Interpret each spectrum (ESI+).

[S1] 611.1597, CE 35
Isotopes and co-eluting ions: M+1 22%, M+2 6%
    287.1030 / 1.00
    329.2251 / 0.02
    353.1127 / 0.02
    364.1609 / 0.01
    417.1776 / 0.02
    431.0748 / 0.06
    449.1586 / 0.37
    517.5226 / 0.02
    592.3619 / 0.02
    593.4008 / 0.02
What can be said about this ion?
Best ion formula, uncertain: C27H31O16+. This scan alone may not settle the call. Some main peaks are unassigned, so the spectrum may be mixed. RT 2492 s.

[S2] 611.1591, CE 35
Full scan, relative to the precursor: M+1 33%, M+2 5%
    273.1577 / 0.02
    287.1065 / 1.00 "C20H15O2+"
    329.1729 / 0.01
    353.1268 / 0.02
    364.2988 / 0.02
    431.1772 / 0.06
    435.3320 / 0.03
    448.4370 / 0.03
    449.1783 / 0.38
    516.7353 / 0.04
    517.3602 / 0.06
    574.3349 / 0.01
    592.2708 / 0.02
    593.1961 / 0.05
What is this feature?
Best ion formula, uncertain: C27H31O16+. This scan alone may not settle the call. RT 2495 s.

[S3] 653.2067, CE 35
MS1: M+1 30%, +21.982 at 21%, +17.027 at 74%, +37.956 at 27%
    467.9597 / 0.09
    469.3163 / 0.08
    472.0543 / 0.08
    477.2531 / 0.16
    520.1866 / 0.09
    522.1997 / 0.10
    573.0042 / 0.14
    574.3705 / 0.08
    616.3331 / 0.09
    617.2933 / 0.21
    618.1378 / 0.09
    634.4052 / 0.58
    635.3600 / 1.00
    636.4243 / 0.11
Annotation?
Best ion formula, uncertain: C30H37O16+. Some main peaks are unassigned, so the spectrum may be mixed. RT 2501 s.

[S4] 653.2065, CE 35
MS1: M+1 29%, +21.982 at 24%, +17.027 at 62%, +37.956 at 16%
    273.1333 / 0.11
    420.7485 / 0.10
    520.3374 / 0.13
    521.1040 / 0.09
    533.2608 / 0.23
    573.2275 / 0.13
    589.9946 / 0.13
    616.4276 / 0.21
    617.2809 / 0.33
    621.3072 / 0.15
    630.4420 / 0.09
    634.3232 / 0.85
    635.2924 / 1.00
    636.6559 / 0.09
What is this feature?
Best ion formula, uncertain: C30H37O16+. Some main peaks are unassigned, so the spectrum may be mixed. RT 2505 s.

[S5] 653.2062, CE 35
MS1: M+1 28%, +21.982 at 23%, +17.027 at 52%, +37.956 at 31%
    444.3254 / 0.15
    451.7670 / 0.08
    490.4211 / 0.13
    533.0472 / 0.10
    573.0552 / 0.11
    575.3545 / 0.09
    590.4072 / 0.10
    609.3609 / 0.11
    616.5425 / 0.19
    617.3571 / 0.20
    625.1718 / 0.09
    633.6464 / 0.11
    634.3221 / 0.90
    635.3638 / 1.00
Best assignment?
Best ion formula, uncertain: C30H37O16+. This scan alone may not settle the call. Some main peaks are unassigned, so the spectrum may be mixed. RT 2506 s.

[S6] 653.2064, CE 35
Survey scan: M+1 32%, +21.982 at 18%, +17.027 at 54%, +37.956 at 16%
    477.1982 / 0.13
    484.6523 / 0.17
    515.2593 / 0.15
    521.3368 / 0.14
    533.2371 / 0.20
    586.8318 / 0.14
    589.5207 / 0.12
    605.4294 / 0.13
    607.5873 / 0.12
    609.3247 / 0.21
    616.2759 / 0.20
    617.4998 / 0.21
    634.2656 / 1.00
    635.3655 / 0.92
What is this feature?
Best ion formula, uncertain: C30H37O16+. This scan alone may not settle the call. Some main peaks are unassigned, so the spectrum may be mixed. RT 2509 s.

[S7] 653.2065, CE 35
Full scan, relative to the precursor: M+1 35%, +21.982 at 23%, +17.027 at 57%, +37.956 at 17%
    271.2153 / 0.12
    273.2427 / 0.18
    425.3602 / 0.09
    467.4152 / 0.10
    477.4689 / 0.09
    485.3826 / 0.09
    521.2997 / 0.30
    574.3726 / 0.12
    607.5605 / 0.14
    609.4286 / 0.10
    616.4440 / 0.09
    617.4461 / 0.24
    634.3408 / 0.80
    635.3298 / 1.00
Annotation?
Best ion formula, uncertain: C30H37O16+. Some main peaks are unassigned, so the spectrum may be mixed. RT 2510 s.

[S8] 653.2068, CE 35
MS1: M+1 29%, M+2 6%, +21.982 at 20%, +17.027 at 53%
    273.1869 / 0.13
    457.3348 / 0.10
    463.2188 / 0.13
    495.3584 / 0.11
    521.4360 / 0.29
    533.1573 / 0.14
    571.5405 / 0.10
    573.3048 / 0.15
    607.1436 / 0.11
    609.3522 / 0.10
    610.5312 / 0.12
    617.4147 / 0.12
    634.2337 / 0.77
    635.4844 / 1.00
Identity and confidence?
Best ion formula, uncertain: C30H37O16+. Some main peaks are unassigned, so the spectrum may be mixed. RT 2512 s.

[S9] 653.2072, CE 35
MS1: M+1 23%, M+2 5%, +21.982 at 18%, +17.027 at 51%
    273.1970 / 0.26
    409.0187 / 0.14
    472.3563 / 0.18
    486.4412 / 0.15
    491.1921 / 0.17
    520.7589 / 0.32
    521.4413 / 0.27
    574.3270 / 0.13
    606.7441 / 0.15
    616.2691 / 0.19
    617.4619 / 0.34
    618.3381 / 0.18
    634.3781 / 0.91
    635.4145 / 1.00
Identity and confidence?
Best ion formula, uncertain: C30H37O16+. This scan alone may not settle the call. Some main peaks are unassigned, so the spectrum may be mixed. RT 2513 s.

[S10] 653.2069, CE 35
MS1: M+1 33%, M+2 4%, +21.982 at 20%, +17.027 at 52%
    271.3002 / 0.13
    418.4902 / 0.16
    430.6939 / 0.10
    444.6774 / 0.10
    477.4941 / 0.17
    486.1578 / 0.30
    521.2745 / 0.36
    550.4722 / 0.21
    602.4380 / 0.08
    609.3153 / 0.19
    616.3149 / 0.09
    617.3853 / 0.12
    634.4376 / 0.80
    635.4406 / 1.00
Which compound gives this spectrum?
Best ion formula, uncertain: C30H37O16+. Some main peaks are unassigned, so the spectrum may be mixed. RT 2517 s.

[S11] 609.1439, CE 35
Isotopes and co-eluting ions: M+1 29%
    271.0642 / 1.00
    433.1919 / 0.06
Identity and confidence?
Best ion formula, uncertain: C27H29O16+. This scan alone may not settle the call. RT 2521 s.

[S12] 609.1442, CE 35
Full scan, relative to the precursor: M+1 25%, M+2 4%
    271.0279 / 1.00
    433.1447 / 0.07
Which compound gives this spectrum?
Best ion formula, uncertain: C27H29O16+. This scan alone may not settle the call. RT 2522 s.

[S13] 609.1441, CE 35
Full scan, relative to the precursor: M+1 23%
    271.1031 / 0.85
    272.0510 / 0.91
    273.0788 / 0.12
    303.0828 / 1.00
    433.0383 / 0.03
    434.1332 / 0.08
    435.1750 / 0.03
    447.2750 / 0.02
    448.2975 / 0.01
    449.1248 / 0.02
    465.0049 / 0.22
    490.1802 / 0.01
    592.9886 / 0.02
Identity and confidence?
Best ion formula, uncertain: C27H29O16+. This scan alone may not settle the call. RT 2524 s.

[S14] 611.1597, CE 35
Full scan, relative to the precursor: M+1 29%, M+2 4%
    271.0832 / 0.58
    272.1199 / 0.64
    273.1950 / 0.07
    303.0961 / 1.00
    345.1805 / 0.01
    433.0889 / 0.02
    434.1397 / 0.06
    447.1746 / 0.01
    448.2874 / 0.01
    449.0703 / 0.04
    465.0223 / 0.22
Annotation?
Best ion formula, uncertain: C27H31O16+. This scan alone may not settle the call. RT 2525 s.

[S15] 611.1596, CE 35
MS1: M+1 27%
    271.0781 / 0.25
    272.0820 / 0.28
    273.1827 / 0.04
    303.1177 / 1.00 "C24H15+"
    434.1752 / 0.03
    448.9361 / 0.03
    465.1096 / 0.22
What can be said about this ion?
Best ion formula, uncertain: C27H31O16+. This scan alone may not settle the call. RT 2527 s.

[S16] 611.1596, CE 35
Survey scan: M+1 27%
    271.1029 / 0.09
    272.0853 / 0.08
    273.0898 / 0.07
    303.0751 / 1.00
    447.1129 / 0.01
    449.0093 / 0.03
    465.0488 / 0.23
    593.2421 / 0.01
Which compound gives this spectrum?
Best ion formula, uncertain: C27H31O16+. This scan alone may not settle the call. Some main peaks are unassigned, so the spectrum may be mixed. RT 2528 s.

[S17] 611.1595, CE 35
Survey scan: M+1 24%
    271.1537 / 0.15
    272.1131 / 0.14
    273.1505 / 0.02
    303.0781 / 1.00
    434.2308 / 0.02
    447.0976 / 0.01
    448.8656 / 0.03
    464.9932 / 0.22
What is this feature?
Best ion formula, uncertain: C27H31O16+. This scan alone may not settle the call. RT 2529 s.

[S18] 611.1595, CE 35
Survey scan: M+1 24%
    271.0732 / 0.05
    272.0996 / 0.03
    273.1000 / 0.03
    303.0918 / 1.00 "C9H19O11+"
    304.1875 / 0.02
    345.2253 / 0.01
    447.0387 / 0.02
    448.9713 / 0.03
    464.9991 / 0.25
Which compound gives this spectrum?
Best ion formula, uncertain: C27H31O16+. RT 2529 s.

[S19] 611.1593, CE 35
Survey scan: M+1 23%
    271.1124 / 0.04
    272.1205 / 0.03
    273.0942 / 0.03
    303.0807 / 1.00
    304.1823 / 0.01
    345.1113 / 0.01
    447.2679 / 0.01
    448.9362 / 0.04
    465.0665 / 0.24 "C20H17O13+"
    593.1985 / 0.01
Which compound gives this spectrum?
Best ion formula, uncertain: C27H31O16+. RT 2532 s.

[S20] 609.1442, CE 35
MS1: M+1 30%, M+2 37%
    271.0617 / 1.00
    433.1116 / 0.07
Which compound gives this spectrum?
Composition C27H29O16+; not identified further. This scan alone may not settle the call. RT 2532 s.

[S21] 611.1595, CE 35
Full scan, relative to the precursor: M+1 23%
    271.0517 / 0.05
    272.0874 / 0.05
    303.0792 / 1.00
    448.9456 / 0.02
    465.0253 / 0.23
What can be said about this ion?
Best ion formula, uncertain: C27H31O16+. This scan alone may not settle the call. RT 2533 s.

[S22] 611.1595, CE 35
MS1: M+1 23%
    271.0897 / 0.02
    272.0671 / 0.01
    273.1652 / 0.01
    303.0698 / 1.00 "C12H15O9+"
    304.1045 / 0.02
    447.1827 / 0.01
    449.1270 / 0.02
    465.0503 / 0.24 "C16H17O16+"
Which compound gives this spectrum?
Best ion formula, uncertain: C27H31O16+. This scan alone may not settle the call. RT 2534 s.

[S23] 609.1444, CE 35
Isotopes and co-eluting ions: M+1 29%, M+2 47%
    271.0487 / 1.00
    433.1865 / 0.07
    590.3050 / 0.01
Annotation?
Composition C27H29O16+; not identified further. This scan alone may not settle the call. Some main peaks are unassigned, so the spectrum may be mixed. RT 2534 s.

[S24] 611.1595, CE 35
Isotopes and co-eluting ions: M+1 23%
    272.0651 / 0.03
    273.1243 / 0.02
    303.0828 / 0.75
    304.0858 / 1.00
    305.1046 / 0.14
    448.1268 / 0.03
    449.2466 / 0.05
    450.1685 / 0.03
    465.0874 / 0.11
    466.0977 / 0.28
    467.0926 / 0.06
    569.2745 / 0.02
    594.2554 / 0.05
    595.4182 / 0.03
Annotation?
Best ion formula, uncertain: C27H31O16+. This scan alone may not settle the call. RT 2534 s.

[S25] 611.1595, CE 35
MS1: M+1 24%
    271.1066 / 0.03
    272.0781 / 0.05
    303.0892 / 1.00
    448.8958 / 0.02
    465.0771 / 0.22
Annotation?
Best ion formula, uncertain: C27H31O16+. This scan alone may not settle the call. RT 2535 s.

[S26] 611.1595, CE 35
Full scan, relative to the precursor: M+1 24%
    271.1637 / 0.03
    272.1570 / 0.02
    273.1826 / 0.02
    303.1006 / 1.00 "C20H15O3+"
    304.1458 / 0.04
    447.1429 / 0.02
    448.8709 / 0.04
    465.0042 / 0.25
    466.2034 / 0.02
    593.1663 / 0.01
What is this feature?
Best ion formula, uncertain: C27H31O16+. This scan alone may not settle the call. RT 2535 s.

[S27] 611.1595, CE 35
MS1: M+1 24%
    272.3331 / 0.03
    273.1321 / 0.03
    303.1371 / 1.00 "C21H19O2+"
    304.1149 / 0.98 "C13H20O8+•"
    305.1219 / 0.20 "C13H21O8+"
    365.2003 / 0.03
    448.2061 / 0.04
    449.3466 / 0.04
    450.2117 / 0.06
    465.0360 / 0.11
    466.1181 / 0.26
    467.2178 / 0.10
    594.2021 / 0.05
    595.5107 / 0.03
What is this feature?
Best ion formula, uncertain: C27H31O16+. This scan alone may not settle the call. RT 2536 s.

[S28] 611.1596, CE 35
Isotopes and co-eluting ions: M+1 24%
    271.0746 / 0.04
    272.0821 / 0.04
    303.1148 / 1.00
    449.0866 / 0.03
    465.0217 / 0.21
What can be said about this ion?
Best ion formula, uncertain: C27H31O16+. This scan alone may not settle the call. RT 2537 s.

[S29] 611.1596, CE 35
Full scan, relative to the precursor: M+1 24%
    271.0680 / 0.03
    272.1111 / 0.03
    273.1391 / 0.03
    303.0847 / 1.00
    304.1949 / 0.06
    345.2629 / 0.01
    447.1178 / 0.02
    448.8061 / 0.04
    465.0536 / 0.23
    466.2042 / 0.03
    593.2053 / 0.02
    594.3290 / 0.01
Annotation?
Best ion formula, uncertain: C27H31O16+. This scan alone may not settle the call. RT 2537 s.

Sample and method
Listed for the study as a whole: Petroselinum crispum, blank sample
Mass spectrometer: LTQ-FT (Thermo Fisher Scientific)
Run details: cultivar: Paramount; tissue: shoot; treatment: cultivation shelf grown, 34S labeled; organism: Petroselinum crispum
Dataset: LC-MS analysis of parsley
